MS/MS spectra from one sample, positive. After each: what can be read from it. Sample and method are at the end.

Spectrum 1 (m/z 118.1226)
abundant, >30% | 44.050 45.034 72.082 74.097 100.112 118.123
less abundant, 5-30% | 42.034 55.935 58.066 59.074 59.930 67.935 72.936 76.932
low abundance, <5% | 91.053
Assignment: Likely N,N-Diethylethanolamine, CCN(CC)CCO (C6H15NO, [M+H]+). This scan alone may not settle the call. Estimated probability 0.85. RT 53.7 min.
Candidates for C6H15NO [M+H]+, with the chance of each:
  N,N-Diethylethanolamine, CCN(CC)CCO 85%
  none of these 15%
Annotated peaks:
  42.034 = C2H4N+ (loss of C4H12O)
  44.050 = C2H6N+ (loss of C4H10O)
  45.034 = C2H5O+ (loss of C4H11N)
  58.066 = C3H8N+ (loss of C3H8O)
  72.082 = C4H10N+ (loss of C2H6O)
  74.097 = C4H12N+ (loss of C2H4O)
  100.112 = C6H14N+ (loss of H2O)
  118.123 = C6H16NO+ (precursor)

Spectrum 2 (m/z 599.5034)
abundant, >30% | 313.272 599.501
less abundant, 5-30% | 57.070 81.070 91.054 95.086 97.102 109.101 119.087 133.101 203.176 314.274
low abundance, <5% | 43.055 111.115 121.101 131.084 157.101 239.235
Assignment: Best ion formula, uncertain: C39H67O4+. Estimated probability 0.79. RT 53.8 min.
Annotated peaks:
  43.055 = C3H7+
  57.070 = C4H9+
  81.070 = C6H9+
  91.054 = C7H7+
  95.086 = C7H11+
  97.102 = C7H13+
  109.101 = C8H13+
  121.101 = C9H13+
  131.084 = C10H11+
  133.101 = C10H13+
  157.101 = C12H13+
  313.272 = C19H37O3+
  599.501 = C39H67O4+ (precursor)

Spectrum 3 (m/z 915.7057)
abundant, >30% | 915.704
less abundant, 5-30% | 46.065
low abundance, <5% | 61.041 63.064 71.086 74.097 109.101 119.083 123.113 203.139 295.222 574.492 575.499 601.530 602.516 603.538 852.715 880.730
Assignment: By mass alone: 109.101 C8H13+, 74.097 C4H12N+, 71.086 C5H11+, 46.065 C2H8N+. RT 53.9 min.

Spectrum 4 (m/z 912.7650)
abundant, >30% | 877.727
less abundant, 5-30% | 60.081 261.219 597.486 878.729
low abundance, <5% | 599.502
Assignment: Best ion formula, uncertain: C57H102NO7+. Estimated probability 0.78. RT 54.1 min.
Annotated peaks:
  597.486 = C39H65O4+
  599.502 = C39H67O4+
  877.727 = C57H97O6+ (loss of H2O + NH3)

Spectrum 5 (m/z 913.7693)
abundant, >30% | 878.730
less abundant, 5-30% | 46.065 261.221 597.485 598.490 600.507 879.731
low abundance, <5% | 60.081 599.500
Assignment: Losses from the precursor: H2O + NH3 to 878.730. By mass alone: 46.065 C2H8N+. RT 54.2 min.

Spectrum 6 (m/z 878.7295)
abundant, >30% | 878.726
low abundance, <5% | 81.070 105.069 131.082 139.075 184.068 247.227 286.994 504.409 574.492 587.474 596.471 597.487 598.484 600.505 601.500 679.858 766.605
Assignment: By mass alone: 81.070 C6H9+. RT 54.2 min.

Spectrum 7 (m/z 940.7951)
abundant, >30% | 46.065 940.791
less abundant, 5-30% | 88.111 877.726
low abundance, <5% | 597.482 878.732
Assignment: By mass alone: 88.111 C5H14N+, 46.065 C2H8N+. RT 54.4 min.

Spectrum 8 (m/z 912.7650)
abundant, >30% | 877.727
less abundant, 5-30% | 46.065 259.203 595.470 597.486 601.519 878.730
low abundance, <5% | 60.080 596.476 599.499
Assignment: Best ion formula, uncertain: C57H102NO7+. Estimated probability 0.78. RT 54.8 min.
Annotated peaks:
  595.470 = C39H63O4+
  597.486 = C39H65O4+
  601.519 = C39H69O4+
  877.727 = C57H97O6+ (loss of H2O + NH3)

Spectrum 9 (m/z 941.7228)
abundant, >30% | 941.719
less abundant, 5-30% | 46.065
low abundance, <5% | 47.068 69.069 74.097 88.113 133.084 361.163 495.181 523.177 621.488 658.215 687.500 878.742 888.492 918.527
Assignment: By mass alone: 88.113 C5H14N+, 74.097 C4H12N+, 69.069 C5H9+, 46.065 C2H8N+. RT 54.8 min.

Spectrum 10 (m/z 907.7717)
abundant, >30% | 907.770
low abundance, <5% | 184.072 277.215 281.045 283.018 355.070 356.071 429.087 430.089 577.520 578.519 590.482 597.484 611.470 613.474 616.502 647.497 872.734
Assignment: Losses from the precursor: H2O + NH3 to 872.734. RT 55.1 min.

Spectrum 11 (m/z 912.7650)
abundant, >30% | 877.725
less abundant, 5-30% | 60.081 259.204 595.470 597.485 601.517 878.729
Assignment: Best ion formula, uncertain: C57H102NO7+. RT 55.3 min.
Annotated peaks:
  259.204 = C18H27O+
  595.470 = C39H63O4+
  597.485 = C39H65O4+
  601.517 = C39H69O4+
  877.725 = C57H97O6+ (loss of H2O + NH3)

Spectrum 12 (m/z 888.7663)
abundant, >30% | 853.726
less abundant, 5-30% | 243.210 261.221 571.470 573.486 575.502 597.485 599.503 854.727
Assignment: Likely formula C55H98O7 ([M+NH4]+, ion C55H102NO7+). Likely class: Glycerolipids. Estimated probability 0.97. RT 55.3 min.
Annotated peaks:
  243.210 = C18H27+
  261.221 = C18H29O+
  571.470 = C37H63O4+
  573.486 = C37H65O4+
  575.502 = C37H67O4+
  599.503 = C39H67O4+
  853.726 = C55H97O6+ (loss of H2O + NH3)

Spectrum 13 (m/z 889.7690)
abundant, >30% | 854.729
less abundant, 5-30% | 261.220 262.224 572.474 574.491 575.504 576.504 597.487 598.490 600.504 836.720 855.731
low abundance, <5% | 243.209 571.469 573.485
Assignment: Composition C55H102NO7+; not identified further. What was isolated is the M+1 isotope of that ion. RT 55.4 min.

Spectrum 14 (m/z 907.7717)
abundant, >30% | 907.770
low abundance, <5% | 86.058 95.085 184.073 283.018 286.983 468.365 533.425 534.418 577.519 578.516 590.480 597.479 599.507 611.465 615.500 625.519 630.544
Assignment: By mass alone: 95.085 C7H11+. RT 55.6 min.

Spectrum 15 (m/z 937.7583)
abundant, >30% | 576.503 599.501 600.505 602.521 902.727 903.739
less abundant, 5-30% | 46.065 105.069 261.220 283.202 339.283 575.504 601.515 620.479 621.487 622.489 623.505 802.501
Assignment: By mass alone: 105.069 C8H9+, 46.065 C2H8N+. RT 55.7 min.

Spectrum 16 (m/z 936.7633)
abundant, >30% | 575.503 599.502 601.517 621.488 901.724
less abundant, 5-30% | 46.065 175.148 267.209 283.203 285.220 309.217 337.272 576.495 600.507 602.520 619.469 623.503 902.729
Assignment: Losses from the precursor: H2O + NH3 to 901.724. By mass alone: 46.065 C2H8N+. RT 55.7 min.

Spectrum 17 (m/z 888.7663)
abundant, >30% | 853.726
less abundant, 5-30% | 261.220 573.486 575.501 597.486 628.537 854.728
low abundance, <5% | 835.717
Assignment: Likely formula C55H98O7 ([M+NH4]+, ion C55H102NO7+). Estimated probability 0.97. RT 55.9 min.
Annotated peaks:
  261.220 = C18H29O+
  573.486 = C37H65O4+
  575.501 = C37H67O4+
  835.717 = C55H95O5+ (loss of 2 H2O + NH3)
  853.726 = C55H97O6+ (loss of H2O + NH3)

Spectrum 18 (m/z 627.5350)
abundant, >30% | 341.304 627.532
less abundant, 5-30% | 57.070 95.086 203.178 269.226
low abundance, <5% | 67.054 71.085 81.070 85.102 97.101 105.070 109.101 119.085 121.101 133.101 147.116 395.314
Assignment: Best ion formula, uncertain: C41H71O4+. Estimated probability 0.51. RT 55.9 min.
Annotated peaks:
  57.070 = C4H9+
  67.054 = C5H7+
  71.085 = C5H11+
  81.070 = C6H9+
  85.102 = C6H13+
  95.086 = C7H11+
  97.101 = C7H13+
  105.070 = C8H9+
  109.101 = C8H13+
  119.085 = C9H11+
  121.101 = C9H13+
  133.101 = C10H13+
  147.116 = C11H15+
  269.226 = C20H29+
  341.304 = C21H41O3+
  395.314 = C24H43O4+
  627.532 = C41H71O4+ (precursor)

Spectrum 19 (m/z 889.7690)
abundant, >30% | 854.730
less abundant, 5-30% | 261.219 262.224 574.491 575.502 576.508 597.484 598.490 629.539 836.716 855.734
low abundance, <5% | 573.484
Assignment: Best ion formula, uncertain: C55H102NO7+. RT 55.9 min.

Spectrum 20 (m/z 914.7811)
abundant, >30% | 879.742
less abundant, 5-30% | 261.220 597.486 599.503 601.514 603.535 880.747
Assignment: Best ion formula, uncertain: C57H104NO7+. RT 56.1 min.
Annotated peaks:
  261.220 = C18H29O+
  597.486 = C39H65O4+
  599.503 = C39H67O4+
  603.535 = C39H71O4+
  879.742 = C57H99O6+ (loss of H2O + NH3)

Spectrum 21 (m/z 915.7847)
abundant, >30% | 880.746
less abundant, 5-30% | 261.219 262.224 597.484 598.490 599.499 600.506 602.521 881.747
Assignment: Best ion formula, uncertain: C57H104NO7+. RT 56.1 min.

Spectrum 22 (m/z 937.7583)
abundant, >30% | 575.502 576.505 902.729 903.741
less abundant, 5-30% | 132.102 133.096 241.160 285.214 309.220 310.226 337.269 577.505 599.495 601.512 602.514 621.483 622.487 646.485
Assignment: By mass alone: 133.096 C5H13N2O2+, 132.102 C6H14NO2+. RT 56.3 min.

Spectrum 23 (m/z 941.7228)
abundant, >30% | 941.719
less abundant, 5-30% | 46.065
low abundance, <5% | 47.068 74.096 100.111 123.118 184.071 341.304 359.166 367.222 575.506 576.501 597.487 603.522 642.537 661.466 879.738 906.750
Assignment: By mass alone: 100.111 C6H14N+, 74.096 C4H12N+, 46.065 C2H8N+. RT 56.3 min.

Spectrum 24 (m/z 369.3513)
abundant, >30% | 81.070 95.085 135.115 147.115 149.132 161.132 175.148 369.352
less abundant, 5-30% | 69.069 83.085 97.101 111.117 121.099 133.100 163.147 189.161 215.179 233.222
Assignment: Tentatively 5-beta-cholestan-3-beta,6-beta-diol, CC(C)CCCC(C)C1CCC2C3CC(O)C4CC(O)CCC4(C)C3CCC12C or a related isomer (C27H48O2, [M+H-2H2O]+). Estimated probability 0.66. RT 56.3 min.
Candidates, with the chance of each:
  Cholesterol, CC(C)CCCC(C)C1CCC2C3CC=C4CC(O)CCC4(C)C3CCC12C as [M+H-H2O]+ 30%
  5-beta-cholestan-3-beta,6-beta-diol, CC(C)CCCC(C)C1CCC2C3CC(O)C4CC(O)CCC4(C)C3CCC12C as [M+H-2H2O]+ 5%
  none of these 65%
Annotated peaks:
  69.069 = C5H9+
  81.070 = C6H9+
  83.085 = C6H11+
  95.085 = C7H11+
  97.101 = C7H13+
  111.117 = C8H15+
  149.132 = C11H17+
  161.132 = C12H17+
  163.147 = C12H19+
  175.148 = C13H19+ (loss of C14H26)
  215.179 = C16H23+ (loss of C11H22)
  369.352 = C27H45+ (precursor)

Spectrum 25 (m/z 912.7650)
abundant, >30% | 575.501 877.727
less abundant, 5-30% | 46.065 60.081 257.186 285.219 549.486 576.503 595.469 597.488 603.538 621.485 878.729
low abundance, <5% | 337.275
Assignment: Best ion formula, uncertain: C57H102NO7+. RT 56.4 min.
Annotated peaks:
  549.486 = C35H65O4+
  575.501 = C37H67O4+
  595.469 = C39H63O4+
  597.488 = C39H65O4+
  877.727 = C57H97O6+ (loss of H2O + NH3)

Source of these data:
Organism or sample type: Homo sapiens
Instrument: 6545 Q-TOF LC/MS
Study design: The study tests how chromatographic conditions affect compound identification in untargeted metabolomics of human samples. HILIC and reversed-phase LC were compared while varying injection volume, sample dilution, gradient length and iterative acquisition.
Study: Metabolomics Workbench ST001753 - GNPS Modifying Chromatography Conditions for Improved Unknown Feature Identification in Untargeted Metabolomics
